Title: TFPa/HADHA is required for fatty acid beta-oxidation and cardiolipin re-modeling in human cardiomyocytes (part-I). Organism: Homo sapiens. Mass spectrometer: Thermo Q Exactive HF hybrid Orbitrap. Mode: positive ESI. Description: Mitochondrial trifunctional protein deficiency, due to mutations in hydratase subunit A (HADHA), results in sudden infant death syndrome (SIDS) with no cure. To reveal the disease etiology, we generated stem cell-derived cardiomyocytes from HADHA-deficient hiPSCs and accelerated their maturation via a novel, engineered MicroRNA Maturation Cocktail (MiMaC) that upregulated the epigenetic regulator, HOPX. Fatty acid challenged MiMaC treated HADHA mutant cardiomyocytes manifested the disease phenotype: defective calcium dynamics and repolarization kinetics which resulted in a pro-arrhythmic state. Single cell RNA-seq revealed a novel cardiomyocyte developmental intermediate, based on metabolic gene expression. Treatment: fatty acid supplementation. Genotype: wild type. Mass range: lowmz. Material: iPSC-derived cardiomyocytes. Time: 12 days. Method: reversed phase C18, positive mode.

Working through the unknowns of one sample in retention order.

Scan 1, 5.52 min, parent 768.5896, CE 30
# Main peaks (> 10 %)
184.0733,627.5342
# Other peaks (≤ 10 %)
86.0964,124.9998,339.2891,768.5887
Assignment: Tentative composition C44H83NO7P+. Class: Glycerophospholipids. The spectrum may be mixed.
Peak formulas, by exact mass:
  86.0964 C5H12N+
  124.9998 C2H6O4P+
  184.0733 C5H15NO4P+
  339.2891 C21H39O3+
  627.5342 C41H71O4+
  768.5887 precursor

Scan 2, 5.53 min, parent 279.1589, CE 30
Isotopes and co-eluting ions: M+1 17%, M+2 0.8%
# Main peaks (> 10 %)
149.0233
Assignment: [M+H]+ of C16H22O4; a weak lead is Dibutyl phthalate, CCCCOC(=O)c1ccccc1C(=O)OCCCC or something close to it. Class: Benzene and substituted derivatives.
Structure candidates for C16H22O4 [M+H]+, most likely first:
  Dibutyl phthalate, CCCCOC(=O)c1ccccc1C(=O)OCCCC: 44%
  Diisobutyl phthalate, CC(C)COC(=O)c1ccccc1C(=O)OCC(C)C: 6%
  Octyl hydrogen phthalate, CCCCCCCCOC(=O)c1ccccc1C(=O)O: 5%
  none of these: 45%
Peak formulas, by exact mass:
  149.0233 C8H5O3+

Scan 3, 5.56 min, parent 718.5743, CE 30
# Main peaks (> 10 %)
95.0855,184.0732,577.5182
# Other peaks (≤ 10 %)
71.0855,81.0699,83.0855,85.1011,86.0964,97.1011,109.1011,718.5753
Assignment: Likely formula C40H80NO7P ([M+H]+, ion C40H81NO7P+). Class: Glycerophospholipids. This scan alone may not settle the call. The spectrum may be mixed.
Peak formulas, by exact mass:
  71.0855 C5H11+
  81.0699 C6H9+
  83.0855 C6H11+
  85.1011 C6H13+
  86.0964 C5H12N+
  95.0855 C7H11+
  97.1011 C7H13+
  109.1011 C8H13+
  184.0732 C5H15NO4P+
  577.5182 C37H69O4+
  718.5753 precursor

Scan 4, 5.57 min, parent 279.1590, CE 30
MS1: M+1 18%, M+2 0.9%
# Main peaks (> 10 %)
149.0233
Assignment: [M+H]+ of C16H22O4; a weak lead is Dibutyl phthalate, CCCCOC(=O)c1ccccc1C(=O)OCCCC or something close to it. Class: Benzene and substituted derivatives.
Structure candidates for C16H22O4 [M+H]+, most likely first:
  Dibutyl phthalate, CCCCOC(=O)c1ccccc1C(=O)OCCCC: 44%
  Diisobutyl phthalate, CC(C)COC(=O)c1ccccc1C(=O)OCC(C)C: 7%
  Octyl hydrogen phthalate, CCCCCCCCOC(=O)c1ccccc1C(=O)O: 5%
  none of these: 44%
Peak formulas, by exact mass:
  149.0233 C8H5O3+

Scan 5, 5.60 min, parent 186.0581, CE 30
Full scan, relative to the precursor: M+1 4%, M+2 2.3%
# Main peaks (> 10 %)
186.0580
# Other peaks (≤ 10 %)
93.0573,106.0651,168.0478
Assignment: Tentative composition C8H12NO2S+. The call may need more than this one scan.
Peak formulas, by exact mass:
  93.0573 C6H7N+•
  106.0651 C7H8N+
  168.0478 C8H10NOS+
  186.0580 precursor

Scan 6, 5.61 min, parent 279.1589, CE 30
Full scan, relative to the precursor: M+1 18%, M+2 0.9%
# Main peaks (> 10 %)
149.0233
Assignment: Likely formula C16H22O4 ([M+H]+, ion C16H23O4+). Class: Benzene and substituted derivatives.
Structure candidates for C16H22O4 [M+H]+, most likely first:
  Dibutyl phthalate, CCCCOC(=O)c1ccccc1C(=O)OCCCC: 44%
  Diisobutyl phthalate, CC(C)COC(=O)c1ccccc1C(=O)OCC(C)C: 10%
  Octyl hydrogen phthalate, CCCCCCCCOC(=O)c1ccccc1C(=O)O: 7%
  none of these: 39%
Peak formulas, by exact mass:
  149.0233 C8H5O3+

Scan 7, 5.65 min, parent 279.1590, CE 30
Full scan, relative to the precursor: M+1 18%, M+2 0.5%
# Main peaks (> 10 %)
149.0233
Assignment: [M+H]+ of C16H22O4; a weak lead is Dibutyl phthalate, CCCCOC(=O)c1ccccc1C(=O)OCCCC or something close to it. Class: Benzene and substituted derivatives.
Structure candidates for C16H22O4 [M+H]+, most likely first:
  Dibutyl phthalate, CCCCOC(=O)c1ccccc1C(=O)OCCCC: 44%
  Diisobutyl phthalate, CC(C)COC(=O)c1ccccc1C(=O)OCC(C)C: 6%
  Octyl hydrogen phthalate, CCCCCCCCOC(=O)c1ccccc1C(=O)O: 5%
  none of these: 45%
Peak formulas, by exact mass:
  149.0233 C8H5O3+

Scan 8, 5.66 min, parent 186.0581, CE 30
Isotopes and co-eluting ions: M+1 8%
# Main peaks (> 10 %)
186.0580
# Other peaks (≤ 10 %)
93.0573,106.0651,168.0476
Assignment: Tentative composition C8H12NO2S+. The call may need more than this one scan.
Peak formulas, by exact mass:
  93.0573 C6H7N+•
  106.0651 C7H8N+
  168.0476 C8H10NOS+
  186.0580 precursor

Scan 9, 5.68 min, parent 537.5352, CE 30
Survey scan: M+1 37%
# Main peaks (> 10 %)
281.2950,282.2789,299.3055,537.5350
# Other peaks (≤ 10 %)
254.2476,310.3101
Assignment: [M+H]+ of C34H68N2O2; a weak lead is N-[2-(hexadecanoylamino)ethyl]hexadecanamide, CCCCCCCCCCCCCCCC(=O)NCCNC(=O)CCCCCCCCCCCCCCC or something close to it. Class: Fatty Acyls.
Structure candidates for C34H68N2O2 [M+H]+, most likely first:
  N-[2-(hexadecanoylamino)ethyl]hexadecanamide, CCCCCCCCCCCCCCCC(=O)NCCNC(=O)CCCCCCCCCCCCCCC: 57%
  CCCCCCCCCCCCCCCCCC(=O)NCCNC(=O)CCCCCCCCCCCCC (in silico): 4%
  none of these: 39%
Peak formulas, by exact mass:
  254.2476 C16H32NO+
  281.2950 C18H37N2+
  282.2789 C18H36NO+
  299.3055 C18H39N2O+
  310.3101 C20H40NO+
  537.5350 precursor

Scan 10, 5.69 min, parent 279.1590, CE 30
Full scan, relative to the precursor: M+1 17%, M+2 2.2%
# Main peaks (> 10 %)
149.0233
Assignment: [M+H]+ of C16H22O4; a weak lead is Dibutyl phthalate, CCCCOC(=O)c1ccccc1C(=O)OCCCC or something close to it. Class: Benzene and substituted derivatives.
Structure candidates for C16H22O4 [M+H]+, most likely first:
  Dibutyl phthalate, CCCCOC(=O)c1ccccc1C(=O)OCCCC: 44%
  Diisobutyl phthalate, CC(C)COC(=O)c1ccccc1C(=O)OCC(C)C: 6%
  Octyl hydrogen phthalate, CCCCCCCCOC(=O)c1ccccc1C(=O)O: 5%
  none of these: 45%
Peak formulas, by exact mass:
  149.0233 C8H5O3+

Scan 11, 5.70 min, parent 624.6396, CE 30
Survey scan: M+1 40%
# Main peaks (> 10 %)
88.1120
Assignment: Formula candidates: C39H82N3O2+ 0.40. Fragments with one fitting formula: 88.1120 C5H14N+.

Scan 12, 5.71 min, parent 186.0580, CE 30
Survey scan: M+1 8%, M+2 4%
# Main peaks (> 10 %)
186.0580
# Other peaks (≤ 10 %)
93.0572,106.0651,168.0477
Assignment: Tentative composition C8H12NO2S+. The call may need more than this one scan.
Peak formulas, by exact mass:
  93.0572 C6H7N+•
  106.0651 C7H8N+
  168.0477 C8H10NOS+
  186.0580 precursor

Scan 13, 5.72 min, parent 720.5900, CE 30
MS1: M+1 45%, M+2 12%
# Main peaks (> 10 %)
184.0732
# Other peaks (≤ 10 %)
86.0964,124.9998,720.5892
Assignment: Likely the lipid PC O-32:0 (C40H82NO7P, [M+H]+).
Peak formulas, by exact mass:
  86.0964 C5H12N+
  124.9998 C2H6O4P+
  184.0732 C5H15NO4P+
  720.5892 precursor

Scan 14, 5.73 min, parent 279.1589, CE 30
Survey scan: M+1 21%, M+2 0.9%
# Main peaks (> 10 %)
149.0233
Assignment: Likely formula C16H22O4 ([M+H]+, ion C16H23O4+). Class: Benzene and substituted derivatives.
Structure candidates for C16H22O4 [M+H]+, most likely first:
  Dibutyl phthalate, CCCCOC(=O)c1ccccc1C(=O)OCCCC: 44%
  Diisobutyl phthalate, CC(C)COC(=O)c1ccccc1C(=O)OCC(C)C: 10%
  Octyl hydrogen phthalate, CCCCCCCCOC(=O)c1ccccc1C(=O)O: 7%
  none of these: 39%
Peak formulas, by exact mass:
  149.0233 C8H5O3+

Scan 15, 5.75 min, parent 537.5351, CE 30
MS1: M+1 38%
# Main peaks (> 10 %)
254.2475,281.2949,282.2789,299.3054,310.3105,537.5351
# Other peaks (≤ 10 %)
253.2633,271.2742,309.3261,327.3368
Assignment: [M+H]+ of C34H68N2O2; a weak lead is N-[2-(hexadecanoylamino)ethyl]hexadecanamide, CCCCCCCCCCCCCCCC(=O)NCCNC(=O)CCCCCCCCCCCCCCC or something close to it. Class: Fatty Acyls.
Structure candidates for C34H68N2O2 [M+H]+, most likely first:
  N-[2-(hexadecanoylamino)ethyl]hexadecanamide, CCCCCCCCCCCCCCCC(=O)NCCNC(=O)CCCCCCCCCCCCCCC: 57%
  CCCCCCCCCCCCCCCCCC(=O)NCCNC(=O)CCCCCCCCCCCCC (in silico): 4%
  none of these: 39%
Peak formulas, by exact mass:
  253.2633 C16H33N2+
  254.2475 C16H32NO+
  271.2742 C16H35N2O+
  281.2949 C18H37N2+
  282.2789 C18H36NO+
  299.3054 C18H39N2O+
  309.3261 C20H41N2+
  310.3105 C20H40NO+
  327.3368 C20H43N2O+
  537.5351 precursor

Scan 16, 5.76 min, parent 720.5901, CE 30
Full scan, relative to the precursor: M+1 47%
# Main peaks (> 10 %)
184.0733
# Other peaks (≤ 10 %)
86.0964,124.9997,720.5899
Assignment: Likely the lipid PC O-32:0 (C40H82NO7P, [M+H]+).
Peak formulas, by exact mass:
  86.0964 C5H12N+
  124.9997 C2H6O4P+
  184.0733 C5H15NO4P+
  720.5899 precursor

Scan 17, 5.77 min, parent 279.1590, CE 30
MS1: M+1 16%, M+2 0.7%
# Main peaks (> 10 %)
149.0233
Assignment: [M+H]+ of C16H22O4; a weak lead is Dibutyl phthalate, CCCCOC(=O)c1ccccc1C(=O)OCCCC or something close to it. Class: Benzene and substituted derivatives.
Structure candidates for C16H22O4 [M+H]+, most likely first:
  Dibutyl phthalate, CCCCOC(=O)c1ccccc1C(=O)OCCCC: 44%
  Diisobutyl phthalate, CC(C)COC(=O)c1ccccc1C(=O)OCC(C)C: 6%
  Octyl hydrogen phthalate, CCCCCCCCOC(=O)c1ccccc1C(=O)O: 5%
  none of these: 45%
Peak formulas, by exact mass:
  149.0233 C8H5O3+

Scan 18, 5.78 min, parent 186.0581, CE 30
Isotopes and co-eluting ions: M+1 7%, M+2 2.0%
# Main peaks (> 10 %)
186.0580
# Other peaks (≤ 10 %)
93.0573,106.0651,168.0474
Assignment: Tentative composition C8H12NO2S+. The call may need more than this one scan.
Peak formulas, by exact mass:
  93.0573 C6H7N+•
  106.0651 C7H8N+
  168.0474 C8H10NOS+
  186.0580 precursor

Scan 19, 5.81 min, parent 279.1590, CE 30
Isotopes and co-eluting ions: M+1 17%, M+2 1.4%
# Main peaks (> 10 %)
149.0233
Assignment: [M+H]+ of C16H22O4; a weak lead is Dibutyl phthalate, CCCCOC(=O)c1ccccc1C(=O)OCCCC or something close to it. Class: Benzene and substituted derivatives.
Structure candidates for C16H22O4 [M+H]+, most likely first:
  Dibutyl phthalate, CCCCOC(=O)c1ccccc1C(=O)OCCCC: 44%
  Diisobutyl phthalate, CC(C)COC(=O)c1ccccc1C(=O)OCC(C)C: 6%
  Octyl hydrogen phthalate, CCCCCCCCOC(=O)c1ccccc1C(=O)O: 5%
  none of these: 45%
Peak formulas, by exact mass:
  149.0233 C8H5O3+

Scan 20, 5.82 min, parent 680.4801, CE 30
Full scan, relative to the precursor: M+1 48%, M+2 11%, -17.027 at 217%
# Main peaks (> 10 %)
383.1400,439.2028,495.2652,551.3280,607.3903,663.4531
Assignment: [M+NH4]+ of C42H63O4P, probably Tris(2,4-di-tert-butylphenyl)phosphate, CC(C)(C)c1ccc(OP(=O)(Oc2ccc(C(C)(C)C)cc2C(C)(C)C)Oc2ccc(C(C)(C)C)cc2C(C)(C)C)c(C(C)(C)C)c1. Class: Organic phosphoric acids and derivatives.
Structure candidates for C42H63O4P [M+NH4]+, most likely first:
  Tris(2,4-di-tert-butylphenyl)phosphate, CC(C)(C)c1ccc(OP(=O)(Oc2ccc(C(C)(C)C)cc2C(C)(C)C)Oc2ccc(C(C)(C)C)cc2C(C)(C)C)c(C(C)(C)C)c1: 72%
  tris(3,5-ditert-butylphenyl) phosphate, CC(C)(C)c1cc(OP(=O)(Oc2cc(C(C)(C)C)cc(C(C)(C)C)c2)Oc2cc(C(C)(C)C)cc(C(C)(C)C)c2)cc(C(C)(C)C)c1: 4%
  none of these: 24%
Peak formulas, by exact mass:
  383.1400 C22H24O4P+
  439.2028 C26H32O4P+
  495.2652 C30H40O4P+
  551.3280 C34H48O4P+
  607.3903 C38H56O4P+
  663.4531 C42H64O4P+

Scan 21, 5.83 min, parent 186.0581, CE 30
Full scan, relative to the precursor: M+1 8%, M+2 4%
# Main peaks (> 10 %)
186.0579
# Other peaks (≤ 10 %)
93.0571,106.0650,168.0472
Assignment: Tentative composition C8H12NO2S+. The call may need more than this one scan.
Peak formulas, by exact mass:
  93.0571 C6H7N+•
  106.0650 C7H8N+
  168.0472 C8H10NOS+
  186.0579 precursor

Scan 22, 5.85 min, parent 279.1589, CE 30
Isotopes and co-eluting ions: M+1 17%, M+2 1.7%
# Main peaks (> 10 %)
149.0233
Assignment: [M+H]+ of C16H22O4; a weak lead is Dibutyl phthalate, CCCCOC(=O)c1ccccc1C(=O)OCCCC or something close to it. Class: Benzene and substituted derivatives.
Structure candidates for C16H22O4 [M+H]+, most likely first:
  Dibutyl phthalate, CCCCOC(=O)c1ccccc1C(=O)OCCCC: 44%
  Diisobutyl phthalate, CC(C)COC(=O)c1ccccc1C(=O)OCC(C)C: 6%
  Octyl hydrogen phthalate, CCCCCCCCOC(=O)c1ccccc1C(=O)O: 5%
  none of these: 45%
Peak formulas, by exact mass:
  149.0233 C8H5O3+

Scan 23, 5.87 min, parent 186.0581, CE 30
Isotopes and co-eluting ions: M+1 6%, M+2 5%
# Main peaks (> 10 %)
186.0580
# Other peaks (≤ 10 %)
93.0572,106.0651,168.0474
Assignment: Tentative composition C8H12NO2S+. The call may need more than this one scan.
Peak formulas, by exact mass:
  93.0572 C6H7N+•
  106.0651 C7H8N+
  168.0474 C8H10NOS+
  186.0580 precursor

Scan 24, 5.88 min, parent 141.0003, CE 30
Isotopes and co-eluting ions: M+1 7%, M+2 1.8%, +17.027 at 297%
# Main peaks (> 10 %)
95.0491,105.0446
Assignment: Composition C6H5O2S+; not identified further. This scan alone may not settle the call. Much of the strong signal is not assigned to this ion.

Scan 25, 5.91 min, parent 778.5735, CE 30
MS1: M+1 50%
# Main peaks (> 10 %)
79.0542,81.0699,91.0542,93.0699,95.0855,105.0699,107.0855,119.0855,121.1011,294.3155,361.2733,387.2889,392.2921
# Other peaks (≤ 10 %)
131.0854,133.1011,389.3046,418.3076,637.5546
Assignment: A weak lead: PE O-40:6, C45H80NO7P, [M+H]+.
Peak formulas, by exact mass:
  79.0542 C6H7+
  81.0699 C6H9+
  91.0542 C7H7+
  93.0699 C7H9+
  95.0855 C7H11+
  105.0699 C8H9+
  107.0855 C8H11+
  119.0855 C9H11+
  121.1011 C9H13+
  131.0854 C10H11+
  133.1011 C10H13+
  294.3155 C20H40N+
  361.2733 C23H37O3+
  387.2889 C25H39O3+
  389.3046 C25H41O3+
  392.2921 C20H43NO4P+
  418.3076 C22H45NO4P+
  637.5546 C43H73O3+
